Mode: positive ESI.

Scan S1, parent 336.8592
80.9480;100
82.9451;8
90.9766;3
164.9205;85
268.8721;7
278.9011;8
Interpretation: Likely inorganic or metal-containing ion. RT = 0.3 min

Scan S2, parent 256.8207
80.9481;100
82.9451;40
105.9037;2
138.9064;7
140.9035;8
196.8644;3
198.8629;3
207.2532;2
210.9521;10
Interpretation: Likely inorganic or metal-containing ion. RT = 0.4 min

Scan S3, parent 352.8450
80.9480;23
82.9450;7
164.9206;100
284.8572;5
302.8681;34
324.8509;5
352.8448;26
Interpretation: Likely inorganic or metal-containing ion. RT = 0.4 min

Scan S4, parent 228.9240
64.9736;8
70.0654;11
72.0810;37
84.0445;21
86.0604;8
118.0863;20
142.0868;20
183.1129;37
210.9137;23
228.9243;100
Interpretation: Mass differences fit H2O to 210.9137. No confident formula. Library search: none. RT = 0.4 min

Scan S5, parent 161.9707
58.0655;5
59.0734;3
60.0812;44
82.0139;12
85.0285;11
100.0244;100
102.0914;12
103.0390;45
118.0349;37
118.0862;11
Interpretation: Mass differences fit SO3 to 82.0139. No confident formula. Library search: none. RT = 0.4 min

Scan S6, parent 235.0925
56.0500;23 C3H6N+
86.0602;3
102.0550;100 C4H8NO2+ (*CCNCC(=O)O)
114.0553;3
132.0656;29 C5H10NO3+
143.0817;3
160.0605;38 C6H10NO4+ (*CCN(CC(=O)O)CC(=O)O)
189.0869;19 C7H13N2O4+
217.0821;13 C8H13N2O5+
235.0923;25 precursor
Interpretation: [M+H]+ of C8H14N2O6, probably Ethylenediaminetriacetic acid, O=C(O)CNCCN(CC(=O)O)CC(=O)O. RT = 0.5 min.
Candidates for C8H14N2O6 [M+H]+, with the chance of each: 0.71 Ethylenediaminetriacetic acid, O=C(O)CNCCN(CC(=O)O)CC(=O)O; 0.29 none of these

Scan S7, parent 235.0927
56.0500;28 C3H6N+
86.0604;4 C4H8NO+
102.0551;100 C4H8NO2+ (*CCNCC(=O)O)
113.9638;9
131.9742;4
132.0655;32 C5H10NO3+
160.0606;37 C6H10NO4+ (*CCN(CC(=O)O)CC(=O)O)
189.0866;19 C7H13N2O4+
217.0819;9 C8H13N2O5+
235.0927;24 precursor
Interpretation: [M+H]+ of C8H14N2O6, probably Ethylenediaminetriacetic acid, O=C(O)CNCCN(CC(=O)O)CC(=O)O. Class: Carboxylic acids and derivatives. RT = 0.8 min.
Candidates for C8H14N2O6 [M+H]+, with the chance of each: 0.71 Ethylenediaminetriacetic acid, O=C(O)CNCCN(CC(=O)O)CC(=O)O; 0.29 none of these

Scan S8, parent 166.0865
94.0653;7 C6H8N+
120.0807;8 C8H10N+
124.0867;2
138.0551;100 C7H8NO2+
142.9673;6
148.0473;4
166.0863;67 precursor
Interpretation: [M+H]+ of C9H11NO2; best candidate, uncertain: benzocaine, CCOC(=O)c1ccc(N)cc1. RT = 2.6 min.
Candidates for C9H11NO2 [M+H]+, with the chance of each: 0.67 benzocaine, CCOC(=O)c1ccc(N)cc1; 0.10 Ethyl 3-aminobenzoate, CCOC(=O)c1cccc(N)c1; 0.23 none of these

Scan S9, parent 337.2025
62.9074;2
62.9969;2
66.9456;2
73.8744;2
86.0965;2 C5H12N+
134.0964;35 C9H12N+
199.0860;2 C12H11N2O+
218.1331;3
319.1920;13 C20H23N4+
337.2019;100 precursor
Interpretation: Likely formula C20H24N4O ([M+H]+, ion C20H25N4O+). RT = 2.9 min

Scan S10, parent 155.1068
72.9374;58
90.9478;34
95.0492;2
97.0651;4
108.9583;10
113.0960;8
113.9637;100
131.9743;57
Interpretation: Likely formula C9H14O2 ([M+H]+, ion C9H15O2+). Much of the strong signal is not assigned to this ion. RT = 3.0 min

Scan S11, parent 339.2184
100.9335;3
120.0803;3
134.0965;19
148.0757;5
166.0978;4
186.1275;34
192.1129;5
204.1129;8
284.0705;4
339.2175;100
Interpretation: Formula candidates: C20H27N4O+ 0.87. If right, neutral C20H26N4O, [M+H]+. Under C20H27N4O+: assigned ions: 204.1129 C11H14N3O+, 192.1129 C10H14N3O+, 186.1275 C13H16N+, 166.0978 C8H12N3O+, 148.0757 C9H10NO+, 134.0965 C9H12N+, 120.0803 C8H10N+. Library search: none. RT = 3.2 min

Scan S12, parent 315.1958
95.0493;8 C6H7O+
135.0802;17 C9H11O+
157.1010;9 C12H13+
159.1174;12 C12H15+
177.0910;11 C11H13O2+ (*C=CC(C)=CC=CC(C)=CC(=O)O)
187.1113;11 C13H15O+
222.8427;7
255.1759;10
259.1323;19 C16H19O3+
315.1949;100 precursor
Interpretation: [M+H]+ of C20H26O3, probably 4-Oxoretinoic acid, CC(C=CC1=C(C)C(=O)CCC1(C)C)=CC=CC(C)=CC(=O)O. Class: Prenol lipids. RT = 4.1 min.
Candidates for C20H26O3 [M+H]+, with the chance of each: 0.78 4-Oxoretinoic acid, CC(C=CC1=C(C)C(=O)CCC1(C)C)=CC=CC(C)=CC(=O)O; 0.22 none of these

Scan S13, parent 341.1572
133.1006;7 C10H13+
145.0357;9
211.9629;7
223.0947;34 C10H16NaO4+
241.1052;55 C10H18NaO5+
341.1581;100 precursor
Interpretation: Ion formula probably C15H26NaO7+. RT = 4.3 min

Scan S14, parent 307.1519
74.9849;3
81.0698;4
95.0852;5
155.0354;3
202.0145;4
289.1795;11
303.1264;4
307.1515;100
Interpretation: Ion formula probably C15H24NaO5+. This scan alone may not settle the call. RT = 4.4 min

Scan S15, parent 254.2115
67.0547;4
73.0287;14 C3H5O2+
94.8890;3
125.0600;9 C7H9O2+
133.1013;9 C10H13+
167.8965;3
195.1380;100 C12H19O2+
198.0805;12
226.7860;3
254.2114;12 precursor
Interpretation: Ion formula probably C15H28NO2+. RT = 4.5 min

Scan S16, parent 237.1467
67.0546;12 C5H7+
81.0701;19 C6H9+
83.0856;9 C6H11+
93.0698;8 C7H9+
95.0859;35 C7H11+
107.0855;9 C8H11+
109.1014;25 C8H13+
135.1167;15 C10H15+
149.1326;12 C11H17+
237.1466;100 precursor
Interpretation: Likely formula C12H22O3 ([M+Na]+, ion C12H22NaO3+). This scan alone may not settle the call. RT = 4.7 min

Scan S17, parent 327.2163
81.0700;19 C6H9+
95.0853;10 C7H11+
109.1011;8 C8H13+
111.0444;14 C6H7O2+
123.1165;9 C9H15+
137.0598;100 C8H9O2+
161.0960;9 C11H13O+
189.1634;15 C14H21+
217.1583;20 C15H21O+
235.1694;18 C15H23O2+
Interpretation: Ion formula probably C18H31O5+. RT = 5.0 min

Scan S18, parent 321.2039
95.0859;8 C7H11+
109.1018;8 C8H13+
261.2245;7
303.1930;12 C17H28NaO3+
321.2048;100 precursor
Interpretation: Ion formula probably C17H30NaO4+. RT = 5.0 min

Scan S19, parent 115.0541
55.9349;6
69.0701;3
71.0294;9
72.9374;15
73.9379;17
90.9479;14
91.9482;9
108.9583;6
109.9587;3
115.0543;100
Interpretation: Ion formula probably C9H7+. This ion alone may not settle the call. RT = 5.6 min

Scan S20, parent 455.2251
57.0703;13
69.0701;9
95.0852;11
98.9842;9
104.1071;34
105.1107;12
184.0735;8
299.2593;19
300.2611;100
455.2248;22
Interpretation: Ion formula C21H36NaO9+; adduct and structure open. This scan alone may not settle the call. Much of the strong signal is not assigned to this ion. RT = 5.8 min

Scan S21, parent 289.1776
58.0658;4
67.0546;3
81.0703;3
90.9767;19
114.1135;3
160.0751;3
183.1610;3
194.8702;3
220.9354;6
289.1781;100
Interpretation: Low-mass fragments fit 81.0703 C6H9+, 67.0546 C5H7+. No confident formula. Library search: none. RT = 5.8 min

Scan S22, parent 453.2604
57.0704;13 C4H9+
69.0703;18 C5H9+
71.0859;13 C5H11+
81.0701;16 C6H9+
95.0855;25 C7H11+
98.9842;15 H4O4P+
109.1010;11 C8H13+
123.1167;10 C9H15+
155.0105;49 C3H8O5P+
299.2577;100 C18H35O3+
Interpretation: Ion formula probably C21H42O8P+. RT = 5.9 min

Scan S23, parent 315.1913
69.0701;2 C5H9+
81.0700;4 C6H9+
95.0854;3 C7H11+
97.0649;13 C6H9O+
109.0648;16 C7H9O+
119.0857;3 C9H11+
121.1011;3 C9H13+
297.1843;5
297.2183;4
315.1916;100 precursor
Interpretation: Ion formula probably C15H27N2O5+. This spectrum alone may not be enough to confirm it. RT = 6.0 min

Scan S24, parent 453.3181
62.0605;2
81.0698;1
97.1012;1 C7H13+
109.1009;1
171.0630;12 C6H12NaO4+
173.0786;5 C6H14NaO4+
215.0892;31 C8H16NaO5+
217.1043;3 C8H18NaO5+
393.2964;1
453.3187;100 precursor
Interpretation: Ion formula probably C24H46NaO6+. RT = 6.2 min

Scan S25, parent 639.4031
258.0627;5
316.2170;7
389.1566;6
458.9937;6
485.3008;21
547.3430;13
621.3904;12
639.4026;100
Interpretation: Ion formula C40H56NaO5+; adduct and structure open. This ion alone may not settle the call. RT = 6.9 min

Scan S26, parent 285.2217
57.0704;7 C4H9+
131.0855;7 C10H11+
133.1013;6 C10H13+
145.1009;9 C11H13+
159.1172;11 C12H15+
185.1326;7 C14H17+
197.1321;7 C15H17+
201.1631;10 C15H21+
267.2110;52 C20H27+
285.2208;100 precursor
Interpretation: A weak lead: FA 20:5, C20H30O2, [M+H-H2O]+. RT = 7.5 min

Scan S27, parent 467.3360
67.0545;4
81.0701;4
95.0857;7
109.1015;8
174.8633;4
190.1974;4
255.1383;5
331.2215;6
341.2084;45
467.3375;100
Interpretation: Low-mass fragments fit 109.1015 C8H13+, 95.0857 C7H11+, 81.0701 C6H9+, 67.0545 C5H7+. No confident formula. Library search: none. RT = 7.5 min

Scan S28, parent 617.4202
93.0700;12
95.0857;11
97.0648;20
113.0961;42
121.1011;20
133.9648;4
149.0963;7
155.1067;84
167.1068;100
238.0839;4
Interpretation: Formula candidates: C40H57O5+ 0.80. If right, neutral C40H56O5, [M+H]+. Under C40H57O5+: fragment formulas: 167.1068 C10H15O2+, 155.1067 C9H15O2+, 149.0963 C10H13O+, 121.1011 C9H13+, 113.0961 C7H13O+, 97.0648 C6H9O+, 95.0857 C7H11+, 93.0700 C7H9+. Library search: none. RT = 7.7 min

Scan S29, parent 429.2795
69.0703;19 C5H9+
81.0700;16 C6H9+
95.0854;14 C7H11+
175.1121;16 C12H15O+
185.0966;17 C13H13O+
199.1482;22 C15H19+
203.1429;15 C14H19O+
215.1435;71 C15H19O+
227.1433;60 C16H19O+
429.2787;100 precursor
Interpretation: Ion formula probably C30H37O2+. This ion alone may not settle the call. RT = 7.7 min

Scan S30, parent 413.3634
57.0704;80 C4H9+
69.0703;84 C5H9+
71.0859;66 C5H11+
81.0702;52 C6H9+
83.0858;77 C6H11+
85.1012;37 C6H13+
95.0856;57 C7H11+
97.1013;53 C7H13+
109.1011;40 C8H13+
413.3646;100 precursor
Interpretation: Ion formula C25H49O4+; adduct and structure open. RT = 7.8 min

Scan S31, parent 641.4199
93.0699;46 C7H9+
95.0857;36 C7H11+
97.0650;40 C6H9O+
109.1013;100 C8H13+
113.0962;42 C7H13O+
119.0856;59 C9H11+
135.0805;29 C9H11O+
147.0807;38 C10H11O+
149.0958;32 C10H13O+
155.1065;90 C9H15O2+
Interpretation: Tentatively Crassostreaxanthin A acetate, CC(=O)CC1CC(C)C(C)(CC(=O)C(C)=CC=CC(C)=CC=CC=C(C)C=CC=C(C)C#CC2=C(C)CC(OC(C)=O)CC2(C)C)O1 or a related isomer (C42H56O5, [M+H]+). RT = 8.0 min.
Candidates, with the chance of each: 0.41 Crassostreaxanthin A acetate, CC(=O)CC1CC(C)C(C)(CC(=O)C(C)=CC=CC(C)=CC=CC=C(C)C=CC=C(C)C#CC2=C(C)CC(OC(C)=O)CC2(C)C)O1 as [M+H]+; 0.16 Fucoxanthin, CC(=O)OC1CC(C)(C)C(=C=CC(C)=CC=CC(C)=CC=CC=C(C)C=CC=C(C)C(=O)CC23OC2(C)CC(O)CC3(C)C)C(C)(O)C1 as [M+H-H2O]+; 0.43 none of these

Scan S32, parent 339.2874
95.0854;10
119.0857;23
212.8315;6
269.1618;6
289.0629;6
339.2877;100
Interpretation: Low-mass fragments fit 119.0857 C9H11+, 95.0854 C7H11+. No confident formula. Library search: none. RT = 8.2 min

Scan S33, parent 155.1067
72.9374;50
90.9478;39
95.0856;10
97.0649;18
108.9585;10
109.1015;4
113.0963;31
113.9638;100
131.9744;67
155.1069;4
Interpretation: Likely formula C9H14O2 ([M+H]+, ion C9H15O2+). Much of the strong signal is not assigned to this ion. RT = 8.6 min

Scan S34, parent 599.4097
95.0857;16 C7H11+
97.0649;33 C6H9O+
113.0962;65 C7H13O+
119.0856;2
137.0965;3
155.1068;100 C9H15O2+
Interpretation: Ion formula probably C40H55O4+. RT = 8.6 min

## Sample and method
Source given for the study: environmental samples
MS platform: Q Exactive
Study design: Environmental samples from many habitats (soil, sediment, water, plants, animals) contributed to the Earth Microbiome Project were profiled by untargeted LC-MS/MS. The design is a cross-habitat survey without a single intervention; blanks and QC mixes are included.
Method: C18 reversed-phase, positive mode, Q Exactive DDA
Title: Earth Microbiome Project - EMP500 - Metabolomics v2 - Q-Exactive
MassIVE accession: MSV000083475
